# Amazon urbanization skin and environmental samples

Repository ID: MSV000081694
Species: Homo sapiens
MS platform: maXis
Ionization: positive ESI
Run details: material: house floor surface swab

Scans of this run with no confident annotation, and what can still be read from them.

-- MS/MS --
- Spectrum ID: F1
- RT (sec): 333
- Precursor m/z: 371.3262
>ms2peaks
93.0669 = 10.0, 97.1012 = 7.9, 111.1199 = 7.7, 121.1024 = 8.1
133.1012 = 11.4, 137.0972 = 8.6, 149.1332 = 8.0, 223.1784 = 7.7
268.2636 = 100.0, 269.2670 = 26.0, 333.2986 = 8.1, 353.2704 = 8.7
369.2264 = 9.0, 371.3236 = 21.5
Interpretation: Composition C21H43N2O3+; not identified further. A better scan would help confirm this. (p = 0.94).
Peaks: 371.3236 C21H43N2O3+ precursor; 268.2636 C17H34NO+; 149.1332 C11H17+; 137.0972 C9H13O+; 133.1012 C10H13+; 97.1012 C7H13+; 93.0669 C2H9N2O2+

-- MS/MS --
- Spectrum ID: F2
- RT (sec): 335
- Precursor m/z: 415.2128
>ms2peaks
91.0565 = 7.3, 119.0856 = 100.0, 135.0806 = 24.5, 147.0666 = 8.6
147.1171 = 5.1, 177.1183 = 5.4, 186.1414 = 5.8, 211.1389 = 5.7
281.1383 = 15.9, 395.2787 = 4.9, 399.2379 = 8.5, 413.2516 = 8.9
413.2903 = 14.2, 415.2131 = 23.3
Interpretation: Tentative composition C24H31O6+. (p = 0.57).
Ranked candidates: Dimethyldibenzylidene sorbitol, Cc1ccc(C2OC3COC(c4ccc(C)c(C)c4)OC3C(C(O)CO)O2)cc1C as [M+H]+ 17%; CCc1ccc(C2OC3COC(c4ccc(CC)cc4)OC3C(C(O)CO)O2)cc1 as [M+H]+ 13%; Schizandrin, COc1cc2c(c(OC)c1OC)-c1c(cc(OC)c(OC)c1OC)CC(C)(O)C(C)C2 as [M+H-H2O]+ 4%; Cc1ccc(C2OC3COC(c4ccc(C)cc4C)OC3C(C(O)CO)O2)c(C)c1 as [M+H]+ 4%; Cc1cc(C)cc(C2OC3COC(c4cc(C)cc(C)c4)OC3C(C(O)CO)O2)c1 as [M+H]+ 3%; not listed 59%
Peaks: 415.2131 C24H31O6+ precursor; 281.1383 C15H21O5+; 147.1171 C11H15+; 135.0806 C9H11O+; 119.0856 C9H11+

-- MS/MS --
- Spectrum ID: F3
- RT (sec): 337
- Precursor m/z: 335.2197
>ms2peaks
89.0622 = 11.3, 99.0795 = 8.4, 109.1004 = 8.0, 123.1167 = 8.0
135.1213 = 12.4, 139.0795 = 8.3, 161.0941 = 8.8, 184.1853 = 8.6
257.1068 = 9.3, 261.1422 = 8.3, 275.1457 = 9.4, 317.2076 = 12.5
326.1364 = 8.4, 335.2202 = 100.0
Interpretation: Tentative composition C18H32NaO4+. This ion alone may not settle the call.

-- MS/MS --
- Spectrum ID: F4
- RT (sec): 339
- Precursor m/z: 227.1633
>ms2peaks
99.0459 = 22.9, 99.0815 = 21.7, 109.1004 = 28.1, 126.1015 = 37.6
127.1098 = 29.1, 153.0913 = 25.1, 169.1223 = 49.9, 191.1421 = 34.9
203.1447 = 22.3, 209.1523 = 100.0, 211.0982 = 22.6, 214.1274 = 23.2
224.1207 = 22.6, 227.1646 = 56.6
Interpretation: Tentative composition C13H23O3+. Some main peaks are unassigned, so the spectrum may be mixed.

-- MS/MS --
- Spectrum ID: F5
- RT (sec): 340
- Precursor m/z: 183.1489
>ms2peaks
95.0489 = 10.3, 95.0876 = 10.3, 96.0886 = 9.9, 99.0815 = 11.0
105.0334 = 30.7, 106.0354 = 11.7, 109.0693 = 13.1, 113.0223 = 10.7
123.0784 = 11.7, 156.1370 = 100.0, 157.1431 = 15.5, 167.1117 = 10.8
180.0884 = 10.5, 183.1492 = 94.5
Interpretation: Tentative composition C10H19N2O+.

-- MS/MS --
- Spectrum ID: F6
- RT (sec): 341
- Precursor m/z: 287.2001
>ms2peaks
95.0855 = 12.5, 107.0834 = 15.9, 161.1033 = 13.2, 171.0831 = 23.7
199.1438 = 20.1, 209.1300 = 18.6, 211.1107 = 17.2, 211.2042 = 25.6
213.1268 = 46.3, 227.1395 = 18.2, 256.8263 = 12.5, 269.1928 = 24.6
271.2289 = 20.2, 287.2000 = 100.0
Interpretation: Tentative composition C19H27O2+.

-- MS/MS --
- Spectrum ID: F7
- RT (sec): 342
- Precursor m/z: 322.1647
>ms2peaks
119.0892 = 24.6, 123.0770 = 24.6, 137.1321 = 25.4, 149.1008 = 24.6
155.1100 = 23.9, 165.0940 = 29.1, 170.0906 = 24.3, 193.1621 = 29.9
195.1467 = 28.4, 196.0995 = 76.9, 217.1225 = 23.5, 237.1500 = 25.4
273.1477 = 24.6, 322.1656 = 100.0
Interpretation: By mass alone: 137.1321 C10H17+.

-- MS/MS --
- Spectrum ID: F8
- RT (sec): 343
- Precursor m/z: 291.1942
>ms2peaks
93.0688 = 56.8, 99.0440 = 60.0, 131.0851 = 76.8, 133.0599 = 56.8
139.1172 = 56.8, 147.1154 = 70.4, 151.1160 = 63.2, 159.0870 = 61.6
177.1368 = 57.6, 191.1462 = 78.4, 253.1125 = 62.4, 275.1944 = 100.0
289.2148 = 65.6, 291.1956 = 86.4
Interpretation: Tentative composition C18H27O3+. A better scan would help confirm this. Some main peaks are unassigned, so the spectrum may be mixed.

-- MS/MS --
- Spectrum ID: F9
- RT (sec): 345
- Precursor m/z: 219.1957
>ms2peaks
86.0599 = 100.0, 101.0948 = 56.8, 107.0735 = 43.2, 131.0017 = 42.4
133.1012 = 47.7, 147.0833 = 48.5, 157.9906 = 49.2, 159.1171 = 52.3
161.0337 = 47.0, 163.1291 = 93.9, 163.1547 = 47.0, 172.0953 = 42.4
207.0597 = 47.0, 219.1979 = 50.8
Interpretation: Unknown.

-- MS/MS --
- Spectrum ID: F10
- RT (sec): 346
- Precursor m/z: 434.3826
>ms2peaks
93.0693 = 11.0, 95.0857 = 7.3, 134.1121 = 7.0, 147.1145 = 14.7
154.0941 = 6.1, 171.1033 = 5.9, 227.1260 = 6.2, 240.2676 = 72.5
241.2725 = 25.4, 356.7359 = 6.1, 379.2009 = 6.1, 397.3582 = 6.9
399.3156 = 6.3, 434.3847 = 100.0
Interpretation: By mass alone: 95.0857 C7H11+, 93.0693 C7H9+.

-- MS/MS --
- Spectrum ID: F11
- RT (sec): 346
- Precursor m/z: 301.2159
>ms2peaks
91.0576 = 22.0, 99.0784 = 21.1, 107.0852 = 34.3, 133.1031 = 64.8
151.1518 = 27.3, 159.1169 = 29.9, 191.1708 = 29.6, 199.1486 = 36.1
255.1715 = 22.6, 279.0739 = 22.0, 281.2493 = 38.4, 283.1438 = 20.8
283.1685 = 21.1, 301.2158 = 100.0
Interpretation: Tentative composition C20H29O2+. Some main peaks are unassigned, so the spectrum may be mixed.

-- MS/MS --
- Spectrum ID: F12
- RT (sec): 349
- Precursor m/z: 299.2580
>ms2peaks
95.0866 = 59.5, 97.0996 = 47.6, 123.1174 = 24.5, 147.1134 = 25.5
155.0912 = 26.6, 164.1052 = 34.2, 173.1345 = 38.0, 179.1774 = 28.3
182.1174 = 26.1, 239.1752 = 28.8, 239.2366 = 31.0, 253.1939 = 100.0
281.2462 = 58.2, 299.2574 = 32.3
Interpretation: Composition C18H35O3+; not identified further. Some main peaks are unassigned, so the spectrum may be mixed.

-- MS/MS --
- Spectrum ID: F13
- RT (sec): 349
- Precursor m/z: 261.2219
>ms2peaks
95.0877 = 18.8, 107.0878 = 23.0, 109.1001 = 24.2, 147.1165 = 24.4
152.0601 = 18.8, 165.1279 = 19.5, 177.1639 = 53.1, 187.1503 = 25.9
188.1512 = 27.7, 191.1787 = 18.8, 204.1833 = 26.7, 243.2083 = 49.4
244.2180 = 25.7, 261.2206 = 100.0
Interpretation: Composition C18H29O+; not identified further.

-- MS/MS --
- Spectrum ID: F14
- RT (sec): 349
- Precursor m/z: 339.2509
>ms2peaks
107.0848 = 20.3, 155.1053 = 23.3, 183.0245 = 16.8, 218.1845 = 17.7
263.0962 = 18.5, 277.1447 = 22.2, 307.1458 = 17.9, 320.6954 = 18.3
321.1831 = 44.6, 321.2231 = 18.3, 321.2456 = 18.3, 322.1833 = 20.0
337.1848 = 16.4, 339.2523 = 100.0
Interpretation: Composition C18H36NaO4+; not identified further. This ion alone may not settle the call. Some main peaks are unassigned, so the spectrum may be mixed.

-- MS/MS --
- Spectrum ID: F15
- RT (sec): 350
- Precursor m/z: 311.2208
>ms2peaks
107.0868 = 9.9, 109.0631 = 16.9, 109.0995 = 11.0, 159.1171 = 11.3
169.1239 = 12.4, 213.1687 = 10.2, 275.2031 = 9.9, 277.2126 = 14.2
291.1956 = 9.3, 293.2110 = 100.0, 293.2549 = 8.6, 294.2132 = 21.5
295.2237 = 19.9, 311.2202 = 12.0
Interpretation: Likely formula C18H30O4 ([M+H]+, ion C18H31O4+). A better scan would help confirm this. (p = 0.71).
Peaks: 311.2202 C18H31O4+ precursor; 293.2110 C18H29O3+; 159.1171 C12H15+

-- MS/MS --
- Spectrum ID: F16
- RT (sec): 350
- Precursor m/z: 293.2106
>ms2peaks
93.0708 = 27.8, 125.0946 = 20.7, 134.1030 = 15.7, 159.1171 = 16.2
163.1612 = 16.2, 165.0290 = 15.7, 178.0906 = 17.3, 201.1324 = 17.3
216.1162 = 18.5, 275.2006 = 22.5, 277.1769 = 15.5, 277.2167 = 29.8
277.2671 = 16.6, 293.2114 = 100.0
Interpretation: Composition C18H29O3+; not identified further. Some main peaks are unassigned, so the spectrum may be mixed.

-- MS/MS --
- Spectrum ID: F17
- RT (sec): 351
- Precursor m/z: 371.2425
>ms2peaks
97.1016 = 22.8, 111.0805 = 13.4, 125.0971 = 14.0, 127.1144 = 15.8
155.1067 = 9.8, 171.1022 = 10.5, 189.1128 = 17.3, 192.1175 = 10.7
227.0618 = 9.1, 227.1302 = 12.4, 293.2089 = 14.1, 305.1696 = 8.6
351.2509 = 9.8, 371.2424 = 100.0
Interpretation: Tentative composition C20H35O6+.

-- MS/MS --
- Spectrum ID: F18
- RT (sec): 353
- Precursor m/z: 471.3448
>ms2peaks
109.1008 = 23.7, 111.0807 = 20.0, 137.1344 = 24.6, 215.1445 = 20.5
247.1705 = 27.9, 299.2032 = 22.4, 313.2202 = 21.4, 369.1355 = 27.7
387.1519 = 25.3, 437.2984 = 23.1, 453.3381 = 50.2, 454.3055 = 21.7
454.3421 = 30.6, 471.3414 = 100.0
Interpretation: Tentative formulas, best first: C30H47O4+ (score 0.70, explains 65%). Under C30H47O4+: main product ions: 453.3381 C30H45O3+, 247.1705 C16H23O2+, 215.1445 C15H19O+, 111.0807 C7H11O+, 109.1008 C8H13+.

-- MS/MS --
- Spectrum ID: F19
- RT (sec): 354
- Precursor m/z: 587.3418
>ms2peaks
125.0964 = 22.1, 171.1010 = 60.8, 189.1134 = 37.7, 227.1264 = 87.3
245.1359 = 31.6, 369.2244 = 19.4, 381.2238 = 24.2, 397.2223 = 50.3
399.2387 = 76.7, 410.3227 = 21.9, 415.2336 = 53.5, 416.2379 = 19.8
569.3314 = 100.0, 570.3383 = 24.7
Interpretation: Tentative composition C30H51O11+.
Peaks: 570.3383 C30H50O10+•; 569.3314 C30H49O10+; 415.2336 C21H35O8+; 399.2387 C21H35O7+; 397.2223 C21H33O7+; 369.2244 C20H33O6+; 227.1264 C12H19O4+; 189.1134 C9H17O4+; 171.1010 C9H15O3+; 125.0964 C8H13O+

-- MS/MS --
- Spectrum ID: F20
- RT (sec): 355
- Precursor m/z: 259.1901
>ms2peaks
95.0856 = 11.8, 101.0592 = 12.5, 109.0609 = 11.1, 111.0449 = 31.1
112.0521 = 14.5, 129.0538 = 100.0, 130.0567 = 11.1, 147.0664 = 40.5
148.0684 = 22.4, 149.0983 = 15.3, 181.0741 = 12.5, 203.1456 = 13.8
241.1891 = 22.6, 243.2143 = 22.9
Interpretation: Tentative composition C14H27O4+.

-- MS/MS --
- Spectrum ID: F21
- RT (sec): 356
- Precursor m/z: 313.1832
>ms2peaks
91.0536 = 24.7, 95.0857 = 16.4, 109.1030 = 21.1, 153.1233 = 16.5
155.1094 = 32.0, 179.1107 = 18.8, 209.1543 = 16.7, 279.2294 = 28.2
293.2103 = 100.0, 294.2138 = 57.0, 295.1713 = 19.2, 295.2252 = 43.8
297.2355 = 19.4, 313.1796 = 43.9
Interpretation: Losses from the precursor: H2O to 295.1713. By mass alone: 95.0857 C7H11+, 91.0536 C7H7+. Often a marker: 91.0536 (benzyl or tropylium); isomers are possible.

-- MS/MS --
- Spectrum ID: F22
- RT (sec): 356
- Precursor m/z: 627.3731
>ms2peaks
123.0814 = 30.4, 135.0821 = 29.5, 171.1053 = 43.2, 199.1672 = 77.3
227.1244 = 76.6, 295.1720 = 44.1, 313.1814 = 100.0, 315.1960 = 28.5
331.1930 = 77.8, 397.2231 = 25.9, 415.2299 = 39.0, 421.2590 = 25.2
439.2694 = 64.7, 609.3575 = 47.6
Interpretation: By mass alone: 123.0814 C8H11O+.

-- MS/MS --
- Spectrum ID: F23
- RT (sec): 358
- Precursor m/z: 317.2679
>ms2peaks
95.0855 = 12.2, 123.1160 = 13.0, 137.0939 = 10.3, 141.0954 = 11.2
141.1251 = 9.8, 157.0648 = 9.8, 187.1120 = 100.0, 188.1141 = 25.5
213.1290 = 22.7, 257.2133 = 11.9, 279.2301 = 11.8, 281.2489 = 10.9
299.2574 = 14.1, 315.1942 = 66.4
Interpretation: Tentative composition C18H37O4+. A better scan would help confirm this. Some main peaks are unassigned, so the spectrum may be mixed.

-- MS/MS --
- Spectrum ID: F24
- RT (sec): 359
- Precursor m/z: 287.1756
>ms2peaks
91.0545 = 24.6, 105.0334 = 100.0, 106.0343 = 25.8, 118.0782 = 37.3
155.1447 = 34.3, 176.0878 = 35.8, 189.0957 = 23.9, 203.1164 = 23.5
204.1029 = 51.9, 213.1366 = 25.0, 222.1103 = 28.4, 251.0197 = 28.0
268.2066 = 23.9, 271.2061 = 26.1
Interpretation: Likely formula C17H22N2O2 ([M+H]+, ion C17H23N2O2+). Some main peaks are unassigned, so the spectrum may be mixed.

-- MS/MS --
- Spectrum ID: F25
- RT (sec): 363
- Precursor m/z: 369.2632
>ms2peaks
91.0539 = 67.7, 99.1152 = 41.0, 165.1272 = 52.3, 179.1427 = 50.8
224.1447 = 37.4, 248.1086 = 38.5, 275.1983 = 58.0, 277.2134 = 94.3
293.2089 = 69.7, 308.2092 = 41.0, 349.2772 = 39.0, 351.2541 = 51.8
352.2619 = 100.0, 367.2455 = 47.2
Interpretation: Composition C21H37O5+; not identified further. A better scan would help confirm this. Some main peaks are unassigned, so the spectrum may be mixed.

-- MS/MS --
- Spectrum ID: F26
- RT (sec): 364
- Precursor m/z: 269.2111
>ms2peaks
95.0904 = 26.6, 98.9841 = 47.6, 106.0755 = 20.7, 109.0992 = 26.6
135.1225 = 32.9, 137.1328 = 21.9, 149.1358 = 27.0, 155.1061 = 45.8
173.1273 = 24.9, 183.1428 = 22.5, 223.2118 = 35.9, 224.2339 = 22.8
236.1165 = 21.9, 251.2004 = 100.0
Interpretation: Composition C16H29O3+; not identified further. Some main peaks are unassigned, so the spectrum may be mixed.

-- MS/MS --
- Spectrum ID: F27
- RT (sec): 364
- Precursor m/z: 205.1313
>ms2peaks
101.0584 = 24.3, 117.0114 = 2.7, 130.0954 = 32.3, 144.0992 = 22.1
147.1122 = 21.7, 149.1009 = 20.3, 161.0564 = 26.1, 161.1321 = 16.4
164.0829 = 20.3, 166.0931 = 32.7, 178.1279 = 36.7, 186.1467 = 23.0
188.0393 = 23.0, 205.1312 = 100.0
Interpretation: By mass alone: 161.1321 C12H17+.

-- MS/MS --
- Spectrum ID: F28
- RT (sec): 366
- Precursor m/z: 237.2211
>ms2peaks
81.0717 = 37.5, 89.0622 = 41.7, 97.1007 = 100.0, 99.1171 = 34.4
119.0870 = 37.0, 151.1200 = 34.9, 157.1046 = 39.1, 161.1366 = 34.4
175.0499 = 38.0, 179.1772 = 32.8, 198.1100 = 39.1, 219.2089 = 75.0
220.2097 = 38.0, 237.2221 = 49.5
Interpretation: Composition C16H29O+; not identified further. Some main peaks are unassigned, so the spectrum may be mixed.

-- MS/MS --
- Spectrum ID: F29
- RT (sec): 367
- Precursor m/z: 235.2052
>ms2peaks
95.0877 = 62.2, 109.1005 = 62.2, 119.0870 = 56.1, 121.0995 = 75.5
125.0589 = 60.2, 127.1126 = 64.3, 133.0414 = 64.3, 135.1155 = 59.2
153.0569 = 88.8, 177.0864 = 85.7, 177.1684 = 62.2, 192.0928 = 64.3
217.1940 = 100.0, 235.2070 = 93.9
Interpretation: Composition C16H27O+; not identified further. Some main peaks are unassigned, so the spectrum may be mixed.
